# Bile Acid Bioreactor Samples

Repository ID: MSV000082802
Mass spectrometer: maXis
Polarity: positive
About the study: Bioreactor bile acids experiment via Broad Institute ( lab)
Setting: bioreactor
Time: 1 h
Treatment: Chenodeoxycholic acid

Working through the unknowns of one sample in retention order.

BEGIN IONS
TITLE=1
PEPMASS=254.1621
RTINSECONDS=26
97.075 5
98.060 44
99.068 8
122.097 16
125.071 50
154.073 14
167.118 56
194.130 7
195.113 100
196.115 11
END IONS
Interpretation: Fragments: 195.113 C10H15N2O2+, 167.118 C9H15N2O+, 125.071 C6H9N2O+. Tentatively Verpacamide A, NC(N)=NCCCC1NC(=O)C2CCCN2C1=O or a related isomer (C11H19N5O2, [M+H]+). (p = 0.67).
Structure candidates for C11H19N5O2 [M+H]+, most likely first: Verpacamide A, NC(N)=NCCCC1NC(=O)C2CCCN2C1=O, p=67%; something else, p=33%

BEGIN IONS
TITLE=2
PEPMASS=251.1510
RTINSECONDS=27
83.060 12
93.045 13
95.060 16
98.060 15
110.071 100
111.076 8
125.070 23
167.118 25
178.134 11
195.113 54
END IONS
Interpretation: Fragment formulas: 195.113 C10H15N2O2+, 167.118 C9H15N2O+, 110.071 C5H8N3+. C12H19N4O2+; most likely C12H18N4O2 as [M+H]+. No structure assigned. (p = 0.72).
Structure candidates for C12H18N4O2 [M+H]+, most likely first: Cyclo(histidyl-leucyl), CC(C)CC1NC(=O)C(Cc2cnc[nH]2)NC1=O, p=44%; something else, p=56%

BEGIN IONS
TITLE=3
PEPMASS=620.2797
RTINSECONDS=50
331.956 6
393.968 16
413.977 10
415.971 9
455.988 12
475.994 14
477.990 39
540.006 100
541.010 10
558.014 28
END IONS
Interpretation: Tentative composition C25H42N5O13+. A better scan would help confirm this. Much of the strong signal is not assigned to this ion.

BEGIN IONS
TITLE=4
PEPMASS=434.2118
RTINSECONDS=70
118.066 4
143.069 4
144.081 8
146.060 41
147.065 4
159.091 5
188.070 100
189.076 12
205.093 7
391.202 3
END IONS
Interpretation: C22H32N3O4S+; most likely C22H31N3O4S as [M+H]+. No structure assigned. (p = 0.79)

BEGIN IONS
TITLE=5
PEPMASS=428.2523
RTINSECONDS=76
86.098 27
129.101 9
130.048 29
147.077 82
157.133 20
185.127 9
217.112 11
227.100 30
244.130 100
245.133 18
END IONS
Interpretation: C19H34N5O6+; most likely C19H33N5O6 as [M+H]+. No structure assigned. A better scan would help confirm this. (p = 0.90).
Structure candidates for C19H33N5O6 [M+H]+, most likely first: CCC(C)C(NC(=O)C(C)N)C(=O)N1CCCC1C(=O)NC(CCC(N)=O)C(=O)O (in silico), p=12%; CC(C)CC(NC(=O)C(C)N)C(=O)N1CCCC1C(=O)NC(CCC(N)=O)C(=O)O (in silico), p=8%; something else, p=80%

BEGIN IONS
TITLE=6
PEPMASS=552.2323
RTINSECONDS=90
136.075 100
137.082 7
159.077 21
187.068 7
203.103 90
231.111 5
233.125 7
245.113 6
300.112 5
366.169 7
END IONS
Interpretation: Tentatively CC(NC(=O)C(N)CC(=O)O)C(=O)NC(Cc1ccc(O)cc1)C(=O)N1CCCC1C(=O)NC(CO)C(=O)O or a related isomer (C24H33N5O10, [M+H]+). Likely class: Polypeptides. (p = 0.51).
Structure candidates for C24H33N5O10 [M+H]+, most likely first: CC(NC(=O)C(N)CC(=O)O)C(=O)NC(Cc1ccc(O)cc1)C(=O)N1CCCC1C(=O)NC(CO)C(=O)O, p=24%; NCC(=O)NC(CCC(=O)O)C(=O)NC(Cc1ccc(O)cc1)C(=O)N1CCCC1C(=O)NC(CO)C(=O)O (in silico), p=3%; something else, p=73%

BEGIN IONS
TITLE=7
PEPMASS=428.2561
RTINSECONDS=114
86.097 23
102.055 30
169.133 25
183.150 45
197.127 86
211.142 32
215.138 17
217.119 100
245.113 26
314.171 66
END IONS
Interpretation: Fragments with one fitting formula: 102.055 C4H8NO2+, 86.097 C5H12N+. Commonly read as 86.097 (leucine or isoleucine immonium), though other structures fit. Formula candidates: C24H34N3O4+, score 0.11. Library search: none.

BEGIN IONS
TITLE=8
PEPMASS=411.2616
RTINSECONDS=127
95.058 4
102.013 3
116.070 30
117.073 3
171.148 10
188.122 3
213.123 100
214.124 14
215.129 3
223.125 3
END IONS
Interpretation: Peaks explained: 213.123 C10H17N2O3+, 116.070 C5H10NO2+. [M+H]+ of C20H34N4O5; probably CC(C)C(N)C(=O)NC(C(=O)N1CCCC1C(=O)N1CCCC1C(=O)O)C(C)C or a near isomer. (p = 0.77).
Structure candidates for C20H34N4O5 [M+H]+, most likely first: CC(C)C(N)C(=O)NC(C(=O)N1CCCC1C(=O)N1CCCC1C(=O)O)C(C)C, p=77%; something else, p=23%

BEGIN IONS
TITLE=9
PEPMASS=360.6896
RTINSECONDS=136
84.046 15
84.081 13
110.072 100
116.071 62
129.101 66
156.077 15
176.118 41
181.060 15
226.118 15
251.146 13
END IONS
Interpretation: Fragments with one fitting formula: 116.071 C5H10NO2+, 84.081 C5H10N+, 84.046 C4H6NO+. Commonly read as 84.046 (glutamate or glutamine fragment), though other structures fit. No confident formula. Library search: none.

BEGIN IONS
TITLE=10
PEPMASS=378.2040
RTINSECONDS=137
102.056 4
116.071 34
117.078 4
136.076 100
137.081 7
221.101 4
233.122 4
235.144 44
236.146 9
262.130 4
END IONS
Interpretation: Main product ions: 235.144 C13H19N2O2+, 136.076 C8H10NO+. [M+H]+ of C19H27N3O5; probably Tyr-Val-Pro, CC(C)C(NC(=O)C(N)Cc1ccc(O)cc1)C(=O)N1CCCC1C(=O)O or a near isomer. (p = 0.77).
Structure candidates for C19H27N3O5 [M+H]+, most likely first: Tyr-Val-Pro, CC(C)C(NC(=O)C(N)Cc1ccc(O)cc1)C(=O)N1CCCC1C(=O)O, p=77%; something else, p=23%

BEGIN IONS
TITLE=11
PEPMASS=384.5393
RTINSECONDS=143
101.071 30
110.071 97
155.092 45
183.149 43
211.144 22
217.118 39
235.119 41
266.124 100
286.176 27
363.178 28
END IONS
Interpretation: Fragments with one fitting formula: 101.071 C4H9N2O+. No confident formula. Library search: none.

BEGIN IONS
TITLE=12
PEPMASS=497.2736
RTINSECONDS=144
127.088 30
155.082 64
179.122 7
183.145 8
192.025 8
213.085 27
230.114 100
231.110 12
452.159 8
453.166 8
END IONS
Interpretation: Assigned ions: 230.114 C9H16N3O4+, 155.082 C7H11N2O2+, 127.088 C6H11N2O+. Tentative composition C22H37N6O7+. (p = 0.58).
Structure candidates for C22H36N6O7 [M+H]+, most likely first: CCC(C)C(NC(=O)C1CCCN1C(=O)CN)C(=O)N1CCCC1C(=O)NC(CC(N)=O)C(=O)O, p=21%; CCC(C)C(NC(=O)CNC(=O)C1CCCN1)C(=O)N1CCCC1C(=O)NC(CC(N)=O)C(=O)O (in silico), p=3%; CCC(C)C(NC(=O)C1CCCN1C(=O)CN)C(=O)NC(CC(N)=O)C(=O)N1CCCC1C(=O)O (in silico), p=3%; something else, p=73%

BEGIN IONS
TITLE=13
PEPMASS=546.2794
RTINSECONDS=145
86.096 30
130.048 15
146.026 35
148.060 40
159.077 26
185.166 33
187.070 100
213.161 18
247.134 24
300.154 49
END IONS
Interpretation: Fragment formulas: 247.134 C15H19O3+, 213.161 C11H21N2O2+, 187.070 C7H11N2O4+, 185.166 C10H21N2O+, 159.077 C6H11N2O3+, 86.096 C5H12N+. C23H40N5O10+; most likely C23H39N5O10 as [M+H]+. No structure assigned. (p = 0.75)

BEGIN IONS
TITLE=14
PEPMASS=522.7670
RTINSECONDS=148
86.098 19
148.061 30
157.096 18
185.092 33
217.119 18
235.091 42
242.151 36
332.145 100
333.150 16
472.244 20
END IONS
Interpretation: Fragments with one fitting formula: 86.098 C5H12N+. Commonly read as 86.098 (leucine or isoleucine immonium), though other structures fit. No confident formula. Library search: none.

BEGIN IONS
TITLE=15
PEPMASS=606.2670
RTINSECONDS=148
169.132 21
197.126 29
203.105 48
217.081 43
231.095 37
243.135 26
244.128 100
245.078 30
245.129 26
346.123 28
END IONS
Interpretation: C24H40N5O13+; most likely C24H39N5O13 as [M+H]+. No structure assigned. A better scan would help confirm this. (p = 0.89)
